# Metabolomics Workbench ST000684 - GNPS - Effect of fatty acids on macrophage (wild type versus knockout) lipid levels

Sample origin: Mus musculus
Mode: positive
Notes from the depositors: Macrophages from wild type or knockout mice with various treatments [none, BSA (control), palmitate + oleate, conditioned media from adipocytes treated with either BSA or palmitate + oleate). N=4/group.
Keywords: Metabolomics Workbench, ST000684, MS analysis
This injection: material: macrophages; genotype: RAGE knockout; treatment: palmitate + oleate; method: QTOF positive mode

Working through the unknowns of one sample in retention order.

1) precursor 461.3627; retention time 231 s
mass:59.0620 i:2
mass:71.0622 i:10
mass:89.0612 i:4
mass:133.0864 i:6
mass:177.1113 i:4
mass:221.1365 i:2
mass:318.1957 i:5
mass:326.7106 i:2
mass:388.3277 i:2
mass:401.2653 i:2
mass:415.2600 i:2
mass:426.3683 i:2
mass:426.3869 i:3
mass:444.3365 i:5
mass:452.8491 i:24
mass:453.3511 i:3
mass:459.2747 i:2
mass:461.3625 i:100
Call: Mass differences fit NH3 to 444.3365. Small ions: 133.0864 C6H13O3+.

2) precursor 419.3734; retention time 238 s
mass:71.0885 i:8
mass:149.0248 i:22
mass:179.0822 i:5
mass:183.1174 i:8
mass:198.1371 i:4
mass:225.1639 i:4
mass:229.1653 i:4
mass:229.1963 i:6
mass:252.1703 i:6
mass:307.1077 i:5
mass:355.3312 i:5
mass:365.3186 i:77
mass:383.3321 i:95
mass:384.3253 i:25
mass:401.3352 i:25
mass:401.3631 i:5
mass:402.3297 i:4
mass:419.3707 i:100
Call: Ion formula C24H51O5+; adduct and structure open. This ion alone may not settle the call.

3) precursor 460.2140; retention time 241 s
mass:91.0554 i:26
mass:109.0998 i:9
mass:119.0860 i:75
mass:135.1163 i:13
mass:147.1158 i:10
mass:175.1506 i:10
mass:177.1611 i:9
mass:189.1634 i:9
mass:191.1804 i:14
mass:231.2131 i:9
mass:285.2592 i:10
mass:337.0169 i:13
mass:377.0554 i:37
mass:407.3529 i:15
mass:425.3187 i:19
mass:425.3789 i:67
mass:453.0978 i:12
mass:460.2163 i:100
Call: Small ions: 147.1158 C11H15+, 135.1163 C10H15+, 119.0860 C9H11+.

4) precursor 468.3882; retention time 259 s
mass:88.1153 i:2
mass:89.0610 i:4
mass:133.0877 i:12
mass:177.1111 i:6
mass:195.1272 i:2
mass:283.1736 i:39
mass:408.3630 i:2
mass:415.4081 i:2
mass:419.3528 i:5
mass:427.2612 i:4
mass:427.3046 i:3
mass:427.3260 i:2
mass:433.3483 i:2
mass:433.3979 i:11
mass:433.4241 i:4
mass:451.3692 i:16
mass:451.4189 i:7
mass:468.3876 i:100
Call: Ion formula C24H54NO7+; adduct and structure open. Class: Organooxygen compounds. This scan alone may not settle the call. Estimated probability 0.98.

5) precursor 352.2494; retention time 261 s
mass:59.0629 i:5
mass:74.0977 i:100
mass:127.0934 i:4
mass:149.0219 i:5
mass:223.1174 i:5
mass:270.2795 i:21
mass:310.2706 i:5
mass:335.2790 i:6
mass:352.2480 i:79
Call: Ion formula C20H34NO4+; adduct and structure open. This scan alone may not settle the call.

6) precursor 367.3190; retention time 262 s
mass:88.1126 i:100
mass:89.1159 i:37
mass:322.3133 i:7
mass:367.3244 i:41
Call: Ion formula C21H44NaO3+; adduct and structure open. This ion alone may not settle the call. Much of the strong signal is not assigned to this ion.

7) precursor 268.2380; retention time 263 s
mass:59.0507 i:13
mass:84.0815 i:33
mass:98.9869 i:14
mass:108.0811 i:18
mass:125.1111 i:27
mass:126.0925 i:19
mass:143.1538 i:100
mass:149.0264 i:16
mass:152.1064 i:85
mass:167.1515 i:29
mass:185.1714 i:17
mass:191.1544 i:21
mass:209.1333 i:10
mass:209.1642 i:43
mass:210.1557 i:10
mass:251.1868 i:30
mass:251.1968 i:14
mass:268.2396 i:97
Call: Formula candidates: C15H30N3O+, score 0.12. Mass differences fit C3H9N to 209.1642. Small ions: 143.1538 C8H19N2+, 108.0811 C7H10N+, 84.0815 C5H10N+.

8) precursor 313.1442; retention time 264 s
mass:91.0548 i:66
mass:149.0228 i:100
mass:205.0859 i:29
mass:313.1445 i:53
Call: [M+H]+ of C19H20O4; probably Benzyl butyl phthalate, CCCCOC(=O)c1ccccc1C(=O)OCc1ccccc1 or a near isomer. Class: Benzene and substituted derivatives. Estimated probability 0.81.
Ranked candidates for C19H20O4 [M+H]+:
Benzyl butyl phthalate, CCCCOC(=O)c1ccccc1C(=O)OCc1ccccc1, p=45%
none of these, p=55%

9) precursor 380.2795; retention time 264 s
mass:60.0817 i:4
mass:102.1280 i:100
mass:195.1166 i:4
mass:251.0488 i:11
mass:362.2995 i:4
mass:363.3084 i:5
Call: Formula candidates: C22H38NO4+, score 0.82. Small ions: 102.1280 C6H16N+.

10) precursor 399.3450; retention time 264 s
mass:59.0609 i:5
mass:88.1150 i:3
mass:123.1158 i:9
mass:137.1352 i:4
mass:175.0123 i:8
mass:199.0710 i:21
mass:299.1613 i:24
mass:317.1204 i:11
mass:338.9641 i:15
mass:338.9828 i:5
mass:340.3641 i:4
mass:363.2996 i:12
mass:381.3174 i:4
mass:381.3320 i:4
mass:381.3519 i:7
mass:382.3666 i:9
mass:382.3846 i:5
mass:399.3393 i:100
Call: Small ions: 123.1158 C9H15+, 59.0609 C2H7N2+.

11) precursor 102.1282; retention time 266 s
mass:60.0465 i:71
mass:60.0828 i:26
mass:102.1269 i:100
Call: Tentative composition C6H16N+.

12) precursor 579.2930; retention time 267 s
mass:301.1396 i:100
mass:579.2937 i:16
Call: Ion formula C32H44NaO8+; adduct and structure open. This scan alone may not settle the call. Estimated probability 0.94.

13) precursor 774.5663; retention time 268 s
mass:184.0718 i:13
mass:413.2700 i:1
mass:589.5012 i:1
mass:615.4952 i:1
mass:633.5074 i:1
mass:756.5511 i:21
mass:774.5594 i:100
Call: Fragments: 756.5511 C42H79NO8P+, 633.5074 C39H69O6+, 615.4952 C39H67O5+, 413.2700 C26H37O4+. Probably PC 34:2;O, C42H80NO9P, as [M+H]+. Estimated probability 0.74.

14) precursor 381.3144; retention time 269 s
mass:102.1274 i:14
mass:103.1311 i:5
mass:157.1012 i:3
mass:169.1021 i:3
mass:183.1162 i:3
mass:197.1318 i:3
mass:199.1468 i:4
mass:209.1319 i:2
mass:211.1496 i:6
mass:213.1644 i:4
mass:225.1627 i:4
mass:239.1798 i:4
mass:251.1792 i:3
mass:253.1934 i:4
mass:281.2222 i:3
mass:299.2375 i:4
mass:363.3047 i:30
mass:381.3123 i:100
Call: Small ions: 157.1012 C12H13+, 102.1274 C6H16N+.

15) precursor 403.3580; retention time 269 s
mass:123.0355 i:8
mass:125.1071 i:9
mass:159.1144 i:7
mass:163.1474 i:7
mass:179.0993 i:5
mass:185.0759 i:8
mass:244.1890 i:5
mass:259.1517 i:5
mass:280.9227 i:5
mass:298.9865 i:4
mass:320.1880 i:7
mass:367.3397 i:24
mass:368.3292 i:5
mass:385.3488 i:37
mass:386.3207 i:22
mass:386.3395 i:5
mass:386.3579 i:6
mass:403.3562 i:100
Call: Tentative composition C27H47O2+.

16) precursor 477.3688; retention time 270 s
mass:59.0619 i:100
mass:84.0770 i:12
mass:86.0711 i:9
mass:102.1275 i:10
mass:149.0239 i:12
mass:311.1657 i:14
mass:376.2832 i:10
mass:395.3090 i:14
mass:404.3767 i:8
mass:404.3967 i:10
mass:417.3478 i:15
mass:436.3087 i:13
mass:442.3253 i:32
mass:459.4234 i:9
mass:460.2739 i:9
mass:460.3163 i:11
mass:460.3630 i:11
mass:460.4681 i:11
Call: Mass differences fit C2H4O2 to 417.3478. Small ions: 102.1275 C6H16N+, 86.0711 C3H8N3+.

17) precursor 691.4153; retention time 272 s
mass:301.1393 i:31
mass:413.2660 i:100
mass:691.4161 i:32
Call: Tentative composition C40H60NaO8+. This scan alone may not settle the call. Estimated probability 0.59.

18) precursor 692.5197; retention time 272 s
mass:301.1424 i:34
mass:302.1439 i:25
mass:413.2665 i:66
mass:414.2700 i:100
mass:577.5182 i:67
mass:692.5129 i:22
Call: Tentative composition C37H75NO8P+. Class: Glycerophospholipids. Estimated probability 0.82.

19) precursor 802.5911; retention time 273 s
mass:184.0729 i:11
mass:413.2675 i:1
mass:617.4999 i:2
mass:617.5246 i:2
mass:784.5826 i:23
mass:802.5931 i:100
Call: Fragment formulas: 784.5826 C44H83NO8P+, 617.5246 C36H74O5P+, 184.0729 C5H15NO4P+. Likely formula C44H84NO9P ([M+H]+, ion C44H85NO9P+). Class: Glycerophospholipids. Estimated probability 0.78.

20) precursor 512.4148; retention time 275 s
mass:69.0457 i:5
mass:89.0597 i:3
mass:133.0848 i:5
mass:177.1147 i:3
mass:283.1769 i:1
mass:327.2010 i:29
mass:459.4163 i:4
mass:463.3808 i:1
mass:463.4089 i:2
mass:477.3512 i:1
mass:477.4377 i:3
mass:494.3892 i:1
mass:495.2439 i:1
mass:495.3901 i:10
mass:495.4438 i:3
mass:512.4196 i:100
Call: Small ions: 89.0597 C4H9O2+.

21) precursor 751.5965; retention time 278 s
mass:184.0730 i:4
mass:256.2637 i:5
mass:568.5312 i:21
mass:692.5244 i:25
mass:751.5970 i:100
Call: A weak lead: SM 35:0;O4, C40H83N2O8P, [M+H]+. Estimated probability 0.57.

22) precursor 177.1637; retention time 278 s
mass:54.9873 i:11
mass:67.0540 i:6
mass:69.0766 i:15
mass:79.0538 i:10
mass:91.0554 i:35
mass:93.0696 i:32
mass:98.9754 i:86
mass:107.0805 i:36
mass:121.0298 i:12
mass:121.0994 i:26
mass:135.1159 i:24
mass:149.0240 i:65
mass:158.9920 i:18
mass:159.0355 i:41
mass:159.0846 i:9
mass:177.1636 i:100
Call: Tentative composition C13H21+. This scan alone may not settle the call.

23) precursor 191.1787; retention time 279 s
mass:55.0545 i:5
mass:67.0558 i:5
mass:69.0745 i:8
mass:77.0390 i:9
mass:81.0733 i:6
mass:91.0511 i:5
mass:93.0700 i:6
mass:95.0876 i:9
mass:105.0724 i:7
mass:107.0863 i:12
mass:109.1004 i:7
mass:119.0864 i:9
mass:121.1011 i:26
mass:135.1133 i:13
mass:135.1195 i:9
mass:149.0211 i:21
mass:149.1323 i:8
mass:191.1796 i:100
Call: Fragments: 121.1011 C9H13+, 107.0863 C8H11+. Tentative composition C14H23+.

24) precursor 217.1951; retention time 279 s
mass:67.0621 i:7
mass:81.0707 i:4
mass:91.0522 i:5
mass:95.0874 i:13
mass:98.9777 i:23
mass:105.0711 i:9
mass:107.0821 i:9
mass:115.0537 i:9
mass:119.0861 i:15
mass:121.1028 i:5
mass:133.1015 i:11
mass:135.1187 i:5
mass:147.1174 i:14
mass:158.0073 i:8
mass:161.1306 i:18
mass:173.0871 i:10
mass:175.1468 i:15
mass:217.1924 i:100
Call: Mass differences fit C3H6 to 175.1468. Small ions: 147.1174 C11H15+, 133.1015 C10H13+, 119.0861 C9H11+, 81.0707 C6H9+.

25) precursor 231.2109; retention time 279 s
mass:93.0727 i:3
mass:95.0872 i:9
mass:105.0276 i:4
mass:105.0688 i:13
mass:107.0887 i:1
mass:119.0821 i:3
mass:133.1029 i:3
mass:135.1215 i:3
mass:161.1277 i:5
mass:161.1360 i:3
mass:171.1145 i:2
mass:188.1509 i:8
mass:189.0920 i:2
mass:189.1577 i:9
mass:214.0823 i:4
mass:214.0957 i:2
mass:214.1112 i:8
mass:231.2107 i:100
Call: Tentative composition C17H27+. This spectrum alone may not be enough to confirm it.
